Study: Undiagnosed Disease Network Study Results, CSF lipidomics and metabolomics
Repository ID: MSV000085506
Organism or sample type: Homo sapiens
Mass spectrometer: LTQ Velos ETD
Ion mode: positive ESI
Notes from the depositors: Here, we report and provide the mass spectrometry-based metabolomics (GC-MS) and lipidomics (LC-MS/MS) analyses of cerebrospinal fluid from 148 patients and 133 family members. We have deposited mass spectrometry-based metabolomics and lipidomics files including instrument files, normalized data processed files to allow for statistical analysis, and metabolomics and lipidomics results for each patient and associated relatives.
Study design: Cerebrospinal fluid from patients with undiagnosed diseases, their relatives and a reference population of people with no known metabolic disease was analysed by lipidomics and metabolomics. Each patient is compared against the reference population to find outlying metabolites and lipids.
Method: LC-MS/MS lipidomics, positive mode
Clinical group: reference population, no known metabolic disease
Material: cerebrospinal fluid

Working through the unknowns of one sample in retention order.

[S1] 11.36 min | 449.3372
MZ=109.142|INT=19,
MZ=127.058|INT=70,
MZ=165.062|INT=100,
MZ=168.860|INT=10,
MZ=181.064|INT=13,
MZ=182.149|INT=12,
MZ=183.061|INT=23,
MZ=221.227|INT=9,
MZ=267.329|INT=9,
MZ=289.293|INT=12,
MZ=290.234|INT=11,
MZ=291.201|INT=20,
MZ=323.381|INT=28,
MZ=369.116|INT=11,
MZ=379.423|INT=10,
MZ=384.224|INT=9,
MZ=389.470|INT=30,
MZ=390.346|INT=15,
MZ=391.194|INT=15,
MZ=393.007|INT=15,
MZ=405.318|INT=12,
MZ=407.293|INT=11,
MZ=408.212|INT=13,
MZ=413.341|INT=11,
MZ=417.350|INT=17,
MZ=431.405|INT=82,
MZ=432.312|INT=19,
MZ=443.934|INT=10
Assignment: Tentative composition C26H45N2O4+. A better scan would help confirm this.

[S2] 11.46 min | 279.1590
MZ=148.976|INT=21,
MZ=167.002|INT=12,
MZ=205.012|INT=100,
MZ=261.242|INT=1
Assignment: Composition C16H23O4+; not identified further. A better scan would help confirm this. Much of the strong signal is not assigned to this ion.

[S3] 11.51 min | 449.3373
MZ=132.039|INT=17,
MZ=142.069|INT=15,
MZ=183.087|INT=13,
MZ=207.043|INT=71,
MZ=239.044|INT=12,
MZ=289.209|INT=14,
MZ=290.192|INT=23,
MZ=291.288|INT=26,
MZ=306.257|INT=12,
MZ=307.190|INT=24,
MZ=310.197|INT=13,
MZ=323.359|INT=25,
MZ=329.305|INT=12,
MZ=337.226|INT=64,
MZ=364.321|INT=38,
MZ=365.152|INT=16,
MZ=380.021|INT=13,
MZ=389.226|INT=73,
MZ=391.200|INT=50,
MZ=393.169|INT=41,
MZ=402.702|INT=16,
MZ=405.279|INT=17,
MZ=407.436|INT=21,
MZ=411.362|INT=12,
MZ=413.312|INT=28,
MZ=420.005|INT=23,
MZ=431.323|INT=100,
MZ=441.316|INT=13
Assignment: Tentative composition C26H45N2O4+.

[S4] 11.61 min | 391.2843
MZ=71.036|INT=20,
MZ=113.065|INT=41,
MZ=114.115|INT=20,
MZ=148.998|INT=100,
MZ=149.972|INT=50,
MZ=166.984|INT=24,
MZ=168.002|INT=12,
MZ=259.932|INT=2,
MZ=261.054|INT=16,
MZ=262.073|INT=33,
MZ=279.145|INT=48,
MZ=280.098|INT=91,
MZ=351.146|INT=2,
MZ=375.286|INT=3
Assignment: Tentative composition C24H39O4+. A better scan would help confirm this. Much of the strong signal is not assigned to this ion.

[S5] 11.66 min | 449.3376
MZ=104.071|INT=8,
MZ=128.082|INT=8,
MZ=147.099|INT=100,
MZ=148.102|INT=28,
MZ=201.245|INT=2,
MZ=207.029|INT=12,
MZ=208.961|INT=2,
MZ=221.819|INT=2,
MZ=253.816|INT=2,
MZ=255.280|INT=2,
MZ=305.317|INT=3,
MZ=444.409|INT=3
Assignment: Tentative composition C26H45N2O4+. A better scan would help confirm this. Much of the strong signal is not assigned to this ion.

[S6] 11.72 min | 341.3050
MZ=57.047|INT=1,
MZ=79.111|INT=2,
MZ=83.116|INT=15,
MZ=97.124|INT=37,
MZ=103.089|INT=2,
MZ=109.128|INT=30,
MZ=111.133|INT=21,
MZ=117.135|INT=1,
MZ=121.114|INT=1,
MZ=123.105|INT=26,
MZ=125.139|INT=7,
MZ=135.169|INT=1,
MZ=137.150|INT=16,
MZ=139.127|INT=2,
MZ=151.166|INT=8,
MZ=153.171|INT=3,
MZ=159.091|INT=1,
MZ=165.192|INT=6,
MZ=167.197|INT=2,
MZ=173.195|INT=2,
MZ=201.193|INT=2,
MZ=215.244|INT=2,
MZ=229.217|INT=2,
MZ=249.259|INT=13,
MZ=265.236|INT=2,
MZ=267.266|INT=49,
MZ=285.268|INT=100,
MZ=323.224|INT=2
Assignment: Tentative composition C21H41O3+. Much of the strong signal is not assigned to this ion.

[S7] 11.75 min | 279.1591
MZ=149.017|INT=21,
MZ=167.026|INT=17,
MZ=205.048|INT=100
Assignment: Tentative composition C16H23O4+. Much of the strong signal is not assigned to this ion.

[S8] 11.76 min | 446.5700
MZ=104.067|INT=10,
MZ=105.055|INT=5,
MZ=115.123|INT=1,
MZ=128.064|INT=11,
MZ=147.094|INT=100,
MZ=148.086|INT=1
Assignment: Likely siloxane background ion. A better scan would help confirm this.

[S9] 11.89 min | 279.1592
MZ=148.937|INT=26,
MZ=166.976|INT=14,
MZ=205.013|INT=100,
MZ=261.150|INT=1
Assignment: Tentative composition C16H23O4+. Much of the strong signal is not assigned to this ion.

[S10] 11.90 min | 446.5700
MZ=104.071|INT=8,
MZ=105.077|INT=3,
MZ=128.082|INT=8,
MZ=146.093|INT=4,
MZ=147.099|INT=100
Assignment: Likely siloxane background ion. A better scan would help confirm this.

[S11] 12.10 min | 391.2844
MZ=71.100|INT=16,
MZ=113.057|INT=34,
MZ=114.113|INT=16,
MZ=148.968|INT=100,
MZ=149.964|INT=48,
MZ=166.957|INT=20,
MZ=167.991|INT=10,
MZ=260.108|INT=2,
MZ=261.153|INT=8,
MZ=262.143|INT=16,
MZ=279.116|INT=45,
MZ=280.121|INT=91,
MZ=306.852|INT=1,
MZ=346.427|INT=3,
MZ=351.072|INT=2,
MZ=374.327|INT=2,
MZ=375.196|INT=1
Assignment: Tentative composition C24H39O4+. A better scan would help confirm this. Much of the strong signal is not assigned to this ion.

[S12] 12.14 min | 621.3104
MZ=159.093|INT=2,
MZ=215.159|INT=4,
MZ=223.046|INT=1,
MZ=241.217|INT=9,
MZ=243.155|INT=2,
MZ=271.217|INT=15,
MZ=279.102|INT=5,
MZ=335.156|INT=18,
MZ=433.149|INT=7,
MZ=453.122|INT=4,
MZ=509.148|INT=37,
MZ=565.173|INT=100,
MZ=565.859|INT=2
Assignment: Composition C33H51O7P2+; not identified further. A better scan would help confirm this. Much of the strong signal is not assigned to this ion.

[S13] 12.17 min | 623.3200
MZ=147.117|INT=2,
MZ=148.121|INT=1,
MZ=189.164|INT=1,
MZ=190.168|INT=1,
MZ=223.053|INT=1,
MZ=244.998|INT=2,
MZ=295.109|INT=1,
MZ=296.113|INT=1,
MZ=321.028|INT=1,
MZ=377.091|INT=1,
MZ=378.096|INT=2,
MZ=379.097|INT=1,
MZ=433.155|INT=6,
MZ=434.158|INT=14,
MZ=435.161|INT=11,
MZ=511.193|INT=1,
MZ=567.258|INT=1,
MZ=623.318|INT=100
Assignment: Tentative composition C33H51O7P2+. What was isolated is the M+2 isotope of that ion.

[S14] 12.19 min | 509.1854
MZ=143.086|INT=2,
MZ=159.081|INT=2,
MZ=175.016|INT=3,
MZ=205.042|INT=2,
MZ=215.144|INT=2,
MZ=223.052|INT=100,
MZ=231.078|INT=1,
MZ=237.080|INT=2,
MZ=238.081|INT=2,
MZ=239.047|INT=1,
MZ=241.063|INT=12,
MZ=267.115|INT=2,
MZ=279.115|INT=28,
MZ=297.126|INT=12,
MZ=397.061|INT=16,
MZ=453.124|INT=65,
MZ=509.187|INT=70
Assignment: Likely metal adduct ion.

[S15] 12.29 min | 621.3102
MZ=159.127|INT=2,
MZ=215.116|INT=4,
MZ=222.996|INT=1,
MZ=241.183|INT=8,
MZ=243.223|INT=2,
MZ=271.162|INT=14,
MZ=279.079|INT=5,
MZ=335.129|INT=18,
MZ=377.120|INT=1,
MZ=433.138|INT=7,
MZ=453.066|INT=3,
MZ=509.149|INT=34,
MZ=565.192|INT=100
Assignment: Composition C33H51O7P2+; not identified further. A better scan would help confirm this. Much of the strong signal is not assigned to this ion.
